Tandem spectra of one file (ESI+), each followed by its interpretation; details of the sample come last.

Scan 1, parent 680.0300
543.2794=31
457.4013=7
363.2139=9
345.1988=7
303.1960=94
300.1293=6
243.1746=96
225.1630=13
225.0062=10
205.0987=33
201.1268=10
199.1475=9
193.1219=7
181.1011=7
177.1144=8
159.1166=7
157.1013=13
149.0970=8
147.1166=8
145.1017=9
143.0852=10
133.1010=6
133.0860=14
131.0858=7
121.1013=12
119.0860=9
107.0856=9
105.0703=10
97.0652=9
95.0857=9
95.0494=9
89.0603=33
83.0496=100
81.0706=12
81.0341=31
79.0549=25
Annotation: By mass alone: 89.0603 C4H9O2+, 83.0496 C5H7O+, 81.0341 C5H5O+. Retention 5.4 min.

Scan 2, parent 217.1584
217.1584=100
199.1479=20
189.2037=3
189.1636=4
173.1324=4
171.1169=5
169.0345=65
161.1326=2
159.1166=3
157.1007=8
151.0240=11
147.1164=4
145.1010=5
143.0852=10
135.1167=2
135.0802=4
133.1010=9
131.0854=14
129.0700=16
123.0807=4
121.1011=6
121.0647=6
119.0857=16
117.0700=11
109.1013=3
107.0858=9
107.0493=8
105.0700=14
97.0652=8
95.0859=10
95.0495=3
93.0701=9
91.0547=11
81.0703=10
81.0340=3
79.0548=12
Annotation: By mass alone: 129.0700 C10H9+, 119.0857 C9H11+, 105.0700 C8H9+. Retention 5.5 min.

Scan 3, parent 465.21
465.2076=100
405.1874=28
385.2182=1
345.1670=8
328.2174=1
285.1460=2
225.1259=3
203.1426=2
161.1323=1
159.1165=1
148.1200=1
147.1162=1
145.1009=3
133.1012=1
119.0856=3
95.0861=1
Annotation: By mass alone: 145.1009 C11H13+, 119.0856 C9H11+. Retention 5.5 min.

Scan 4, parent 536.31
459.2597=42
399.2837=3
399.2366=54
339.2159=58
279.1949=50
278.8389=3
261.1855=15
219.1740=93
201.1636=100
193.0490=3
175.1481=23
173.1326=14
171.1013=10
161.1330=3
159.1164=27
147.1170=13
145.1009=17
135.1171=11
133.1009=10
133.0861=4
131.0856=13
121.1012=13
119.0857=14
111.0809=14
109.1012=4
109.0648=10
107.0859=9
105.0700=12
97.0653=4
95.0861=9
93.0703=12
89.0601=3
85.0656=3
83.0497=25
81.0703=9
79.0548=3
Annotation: By mass alone: 159.1164 C12H15+, 145.1009 C11H13+, 83.0497 C5H7O+. Retention 5.5 min.

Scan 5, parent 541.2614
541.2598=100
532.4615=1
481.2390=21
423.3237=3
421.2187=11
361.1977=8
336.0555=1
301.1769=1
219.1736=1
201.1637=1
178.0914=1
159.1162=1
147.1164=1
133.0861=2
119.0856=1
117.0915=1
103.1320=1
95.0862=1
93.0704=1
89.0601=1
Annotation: By mass alone: 159.1162 C12H15+, 147.1164 C11H15+, 133.0861 C6H13O3+. Retention 5.5 min.

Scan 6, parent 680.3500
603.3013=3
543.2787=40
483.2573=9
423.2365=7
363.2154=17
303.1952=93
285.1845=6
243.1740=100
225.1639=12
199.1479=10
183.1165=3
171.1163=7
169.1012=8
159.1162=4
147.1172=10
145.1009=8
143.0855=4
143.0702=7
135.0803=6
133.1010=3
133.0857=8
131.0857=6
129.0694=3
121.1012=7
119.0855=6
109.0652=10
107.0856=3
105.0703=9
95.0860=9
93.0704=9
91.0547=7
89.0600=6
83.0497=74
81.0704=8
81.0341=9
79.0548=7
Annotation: By mass alone: 147.1172 C11H15+, 109.0652 C7H9O+, 83.0497 C5H7O+. Retention 5.5 min.

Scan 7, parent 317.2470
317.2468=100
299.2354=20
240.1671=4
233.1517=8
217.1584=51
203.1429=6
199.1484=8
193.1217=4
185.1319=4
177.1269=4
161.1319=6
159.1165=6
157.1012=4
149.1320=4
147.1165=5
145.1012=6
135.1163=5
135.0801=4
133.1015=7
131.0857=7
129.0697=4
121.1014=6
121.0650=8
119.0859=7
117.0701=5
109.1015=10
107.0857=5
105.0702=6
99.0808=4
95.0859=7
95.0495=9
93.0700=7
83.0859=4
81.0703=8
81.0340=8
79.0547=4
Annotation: By mass alone: 121.0650 C8H9O+, 109.1015 C8H13+, 95.0495 C6H7O+. Retention 5.5 min.

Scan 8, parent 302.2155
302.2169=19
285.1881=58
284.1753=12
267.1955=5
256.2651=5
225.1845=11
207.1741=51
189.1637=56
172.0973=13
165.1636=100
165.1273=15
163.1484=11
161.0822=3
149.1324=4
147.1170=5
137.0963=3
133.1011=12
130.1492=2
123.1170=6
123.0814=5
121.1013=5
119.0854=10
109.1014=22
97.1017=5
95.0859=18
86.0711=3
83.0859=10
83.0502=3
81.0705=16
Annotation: By mass alone: 165.1636 C12H21+, 109.1014 C8H13+, 95.0859 C7H11+. Retention 5.6 min.

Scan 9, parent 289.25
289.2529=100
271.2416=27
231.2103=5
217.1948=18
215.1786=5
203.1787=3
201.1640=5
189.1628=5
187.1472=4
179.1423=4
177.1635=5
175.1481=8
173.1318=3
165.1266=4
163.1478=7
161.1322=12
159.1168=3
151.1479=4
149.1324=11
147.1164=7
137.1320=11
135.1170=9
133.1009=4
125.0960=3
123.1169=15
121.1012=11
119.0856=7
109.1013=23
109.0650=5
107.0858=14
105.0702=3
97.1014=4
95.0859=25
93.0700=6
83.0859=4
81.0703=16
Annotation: By mass alone: 109.1013 C8H13+, 95.0859 C7H11+, 81.0703 C6H9+. Retention 5.6 min.

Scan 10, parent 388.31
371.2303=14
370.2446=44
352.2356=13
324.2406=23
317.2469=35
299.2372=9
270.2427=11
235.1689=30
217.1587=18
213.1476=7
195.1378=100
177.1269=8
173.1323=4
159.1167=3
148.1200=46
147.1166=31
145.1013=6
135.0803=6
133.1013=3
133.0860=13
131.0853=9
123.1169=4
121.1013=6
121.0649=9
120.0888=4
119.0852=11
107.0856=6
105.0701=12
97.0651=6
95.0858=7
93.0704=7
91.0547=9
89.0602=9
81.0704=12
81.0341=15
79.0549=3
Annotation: By mass alone: 147.1166 C11H15+, 133.0860 C6H13O3+, 81.0341 C5H5O+. Retention 5.6 min.

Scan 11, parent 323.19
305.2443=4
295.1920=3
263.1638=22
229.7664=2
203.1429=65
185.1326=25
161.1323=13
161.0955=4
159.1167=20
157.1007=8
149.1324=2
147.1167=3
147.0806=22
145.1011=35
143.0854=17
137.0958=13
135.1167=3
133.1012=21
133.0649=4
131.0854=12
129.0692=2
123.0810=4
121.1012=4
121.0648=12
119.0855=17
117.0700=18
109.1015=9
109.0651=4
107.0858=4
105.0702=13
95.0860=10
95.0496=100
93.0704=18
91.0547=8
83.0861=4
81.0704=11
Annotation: By mass alone: 145.1011 C11H13+, 133.1012 C10H13+, 95.0496 C6H7O+. Retention 5.6 min.

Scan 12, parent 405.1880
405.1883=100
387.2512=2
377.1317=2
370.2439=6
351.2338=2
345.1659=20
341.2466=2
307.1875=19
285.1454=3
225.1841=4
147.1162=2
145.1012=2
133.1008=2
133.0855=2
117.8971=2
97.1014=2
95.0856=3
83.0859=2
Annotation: By mass alone: 133.1008 C10H13+, 95.0856 C7H11+, 83.0859 C6H11+. Retention 5.7 min.

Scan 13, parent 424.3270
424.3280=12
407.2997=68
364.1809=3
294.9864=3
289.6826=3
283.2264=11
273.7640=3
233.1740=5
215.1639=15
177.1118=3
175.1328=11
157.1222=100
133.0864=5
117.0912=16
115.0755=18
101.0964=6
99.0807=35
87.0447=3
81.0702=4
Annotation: By mass alone: 157.1222 C9H17O2+, 115.0755 C6H11O2+, 99.0807 C6H11O+. Retention 5.7 min.

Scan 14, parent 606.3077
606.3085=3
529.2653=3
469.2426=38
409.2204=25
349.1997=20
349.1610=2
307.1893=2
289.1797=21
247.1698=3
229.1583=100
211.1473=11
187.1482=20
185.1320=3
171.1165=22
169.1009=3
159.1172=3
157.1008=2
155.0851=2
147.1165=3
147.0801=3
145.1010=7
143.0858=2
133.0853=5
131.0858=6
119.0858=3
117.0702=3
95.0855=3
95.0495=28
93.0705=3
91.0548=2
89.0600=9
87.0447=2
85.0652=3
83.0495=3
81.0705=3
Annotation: By mass alone: 171.1165 C13H15+, 95.0495 C6H7O+, 89.0600 C4H9O2+. Retention 5.7 min.

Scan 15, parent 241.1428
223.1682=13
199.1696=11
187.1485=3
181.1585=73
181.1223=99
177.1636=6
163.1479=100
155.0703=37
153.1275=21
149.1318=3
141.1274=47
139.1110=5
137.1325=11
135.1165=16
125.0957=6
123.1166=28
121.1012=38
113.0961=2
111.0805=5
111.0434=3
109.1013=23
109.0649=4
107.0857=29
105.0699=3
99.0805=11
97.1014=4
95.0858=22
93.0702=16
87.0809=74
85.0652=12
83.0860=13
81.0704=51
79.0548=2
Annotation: By mass alone: 163.1479 C12H19+, 87.0809 C5H11O+, 81.0704 C6H9+. Retention 5.7 min.

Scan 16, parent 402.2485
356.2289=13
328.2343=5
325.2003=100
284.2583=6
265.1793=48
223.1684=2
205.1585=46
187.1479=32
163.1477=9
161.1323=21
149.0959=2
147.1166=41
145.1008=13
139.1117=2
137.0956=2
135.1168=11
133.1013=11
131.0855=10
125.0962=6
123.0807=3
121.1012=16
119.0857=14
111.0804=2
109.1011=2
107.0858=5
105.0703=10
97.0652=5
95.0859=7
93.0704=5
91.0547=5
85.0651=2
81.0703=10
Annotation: By mass alone: 161.1323 C12H17+, 147.1166 C11H15+, 121.1012 C9H13+. Retention 5.7 min.

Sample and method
Organism or sample type: Homo sapiens
Acquired on: Q Exactive
Run details: method: Q Exactive; material: feces
Project: AMG SeedGrant
